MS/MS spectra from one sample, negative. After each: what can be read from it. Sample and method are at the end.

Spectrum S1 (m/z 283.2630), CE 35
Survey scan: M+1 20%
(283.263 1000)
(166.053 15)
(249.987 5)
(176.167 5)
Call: Best ion formula, uncertain: C18H35O2-. Observed at 22.0 min.

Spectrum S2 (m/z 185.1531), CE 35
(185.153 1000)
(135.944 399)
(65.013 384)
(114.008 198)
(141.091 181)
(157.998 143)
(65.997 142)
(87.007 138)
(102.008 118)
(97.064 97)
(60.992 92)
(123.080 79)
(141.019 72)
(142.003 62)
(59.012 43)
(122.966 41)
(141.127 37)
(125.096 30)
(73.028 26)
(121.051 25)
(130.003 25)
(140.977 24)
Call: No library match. No confident formula. Small ions: 73.028 C3H5O2-, 59.012 C2H3O2-. The spectrum may be mixed. Observed at 22.0 min.

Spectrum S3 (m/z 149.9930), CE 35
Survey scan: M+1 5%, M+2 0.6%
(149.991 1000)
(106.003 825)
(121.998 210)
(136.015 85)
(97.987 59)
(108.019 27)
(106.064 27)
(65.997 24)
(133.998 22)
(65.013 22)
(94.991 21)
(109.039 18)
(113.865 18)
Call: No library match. No confident formula. Mass differences fit CO to 121.998, CO2 to 106.003. Observed at 22.0 min.

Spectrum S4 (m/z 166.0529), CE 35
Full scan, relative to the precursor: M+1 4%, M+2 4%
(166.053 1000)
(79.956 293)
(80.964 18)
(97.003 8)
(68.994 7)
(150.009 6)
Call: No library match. Candidate ion formulas, none certain: C5H12NO3S-, score 0.49. Observed at 22.1 min.

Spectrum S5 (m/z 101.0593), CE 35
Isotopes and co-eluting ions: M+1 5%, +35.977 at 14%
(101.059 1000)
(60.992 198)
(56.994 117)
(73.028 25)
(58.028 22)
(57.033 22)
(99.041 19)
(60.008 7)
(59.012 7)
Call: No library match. No confident formula. Mass differences fit C2H4 to 73.028. Small ions: 73.028 C3H5O2-, 58.028 C2H4NO-, 57.033 C3H5O-. Observed at 22.1 min.

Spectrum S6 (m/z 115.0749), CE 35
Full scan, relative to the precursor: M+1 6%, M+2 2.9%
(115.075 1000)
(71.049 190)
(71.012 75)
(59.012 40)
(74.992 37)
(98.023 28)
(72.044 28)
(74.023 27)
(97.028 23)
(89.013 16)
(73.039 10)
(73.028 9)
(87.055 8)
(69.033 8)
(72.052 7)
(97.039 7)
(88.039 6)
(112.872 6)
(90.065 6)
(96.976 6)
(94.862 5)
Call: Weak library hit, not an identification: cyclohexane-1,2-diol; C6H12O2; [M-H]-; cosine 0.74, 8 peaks. Candidate ion formulas, none certain: C6H11O2-, score 0.54. If right, neutral C6H12O2, [M-H]-. Under C6H11O2-: main product ions: 73.028 C3H5O2-, 71.049 C4H7O-, 71.012 C3H3O2-, 69.033 C4H5O-, 59.012 C2H3O2-. Mass differences fit C4H8 to 59.012. Observed at 22.1 min.

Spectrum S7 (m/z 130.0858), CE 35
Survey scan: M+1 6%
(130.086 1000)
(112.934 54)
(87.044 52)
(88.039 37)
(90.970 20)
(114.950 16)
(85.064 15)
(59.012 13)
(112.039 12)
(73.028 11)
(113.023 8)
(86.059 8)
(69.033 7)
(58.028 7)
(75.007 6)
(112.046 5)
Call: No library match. No confident formula. Mass differences fit C3H6 to 88.039, CH3NO to 85.064. Small ions: 88.039 C3H6NO2-, 87.044 C4H7O2-, 73.028 C3H5O2-, 59.012 C2H3O2-, 58.028 C2H4NO-. Observed at 22.1 min.

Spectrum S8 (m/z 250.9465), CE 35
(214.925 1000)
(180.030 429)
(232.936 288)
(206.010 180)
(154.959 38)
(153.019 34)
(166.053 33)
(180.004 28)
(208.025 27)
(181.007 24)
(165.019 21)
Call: Reads as inorganic or metal-containing ion. Observed at 22.2 min.

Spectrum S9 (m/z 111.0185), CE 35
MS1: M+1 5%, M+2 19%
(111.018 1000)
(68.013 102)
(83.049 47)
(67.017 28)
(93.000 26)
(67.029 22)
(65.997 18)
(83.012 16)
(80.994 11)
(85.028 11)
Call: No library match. No confident formula. Mass differences fit HNCO to 68.013, CO2 to 67.029, CH3NO to 65.997. Small ions: 68.013 C3H2NO-, 67.029 C3H3N2-. Observed at 22.3 min.

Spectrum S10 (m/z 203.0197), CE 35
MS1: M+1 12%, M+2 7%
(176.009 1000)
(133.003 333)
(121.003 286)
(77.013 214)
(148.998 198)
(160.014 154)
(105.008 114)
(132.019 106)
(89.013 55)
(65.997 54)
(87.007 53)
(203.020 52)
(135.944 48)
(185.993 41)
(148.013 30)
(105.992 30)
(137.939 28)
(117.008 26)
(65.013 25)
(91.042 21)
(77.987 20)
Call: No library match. No confident formula. Mass differences fit HCN to 176.009, HNCO to 160.014. Small ions: 87.007 C3H3O3-. Observed at 22.4 min.

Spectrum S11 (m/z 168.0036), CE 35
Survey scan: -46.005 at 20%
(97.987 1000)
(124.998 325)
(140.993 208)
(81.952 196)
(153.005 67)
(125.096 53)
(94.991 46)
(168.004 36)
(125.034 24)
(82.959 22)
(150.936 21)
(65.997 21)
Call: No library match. No confident formula. Mass differences fit HCN to 140.993, HNCO to 124.998. Observed at 22.5 min.

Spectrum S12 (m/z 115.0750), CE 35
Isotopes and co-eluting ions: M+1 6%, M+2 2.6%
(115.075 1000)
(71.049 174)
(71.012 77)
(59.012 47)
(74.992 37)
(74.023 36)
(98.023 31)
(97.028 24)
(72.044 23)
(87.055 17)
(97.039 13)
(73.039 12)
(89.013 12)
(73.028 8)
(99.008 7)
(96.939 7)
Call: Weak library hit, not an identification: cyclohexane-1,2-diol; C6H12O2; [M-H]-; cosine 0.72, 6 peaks. Candidate ion formulas, none certain: C6H11O2-, score 0.60. If right, neutral C6H12O2, [M-H]-. Under C6H11O2-: peaks explained: 73.028 C3H5O2-, 71.049 C4H7O-, 71.012 C3H3O2-, 59.012 C2H3O2-. Mass differences fit C4H8 to 59.012. Observed at 22.5 min.

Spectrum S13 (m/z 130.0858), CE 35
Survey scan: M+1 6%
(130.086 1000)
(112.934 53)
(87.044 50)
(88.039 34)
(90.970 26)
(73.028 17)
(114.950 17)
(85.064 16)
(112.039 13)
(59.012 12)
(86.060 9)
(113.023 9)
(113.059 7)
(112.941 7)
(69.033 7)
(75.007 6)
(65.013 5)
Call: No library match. No confident formula. Mass differences fit NH3 to 113.059, C3H6 to 88.039, CH3NO to 85.064. Small ions: 88.039 C3H6NO2-, 87.044 C4H7O2-, 86.060 C4H8NO-, 73.028 C3H5O2-, 59.012 C2H3O2-. Observed at 22.5 min.

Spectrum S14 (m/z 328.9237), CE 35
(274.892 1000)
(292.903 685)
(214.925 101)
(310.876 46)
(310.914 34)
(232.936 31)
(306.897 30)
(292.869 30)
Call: Reads as inorganic or metal-containing ion. Observed at 22.5 min.

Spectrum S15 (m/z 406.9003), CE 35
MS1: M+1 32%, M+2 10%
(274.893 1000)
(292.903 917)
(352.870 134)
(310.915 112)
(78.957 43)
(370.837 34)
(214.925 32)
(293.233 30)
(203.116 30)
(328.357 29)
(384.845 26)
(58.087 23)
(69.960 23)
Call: Reads as inorganic or metal-containing ion. Observed at 22.5 min.

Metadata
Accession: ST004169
